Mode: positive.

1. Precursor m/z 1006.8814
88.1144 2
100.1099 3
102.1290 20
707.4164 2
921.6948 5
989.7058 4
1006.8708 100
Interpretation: Ion formula probably C65H116NO6+. A better scan would help confirm this. Eluted at 10.2 min.

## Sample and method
Source: Homo sapiens
Method: QTOF positive mode
Material: subcutaneous adipose tissue
Treatment: one hour after acute exercise
Study: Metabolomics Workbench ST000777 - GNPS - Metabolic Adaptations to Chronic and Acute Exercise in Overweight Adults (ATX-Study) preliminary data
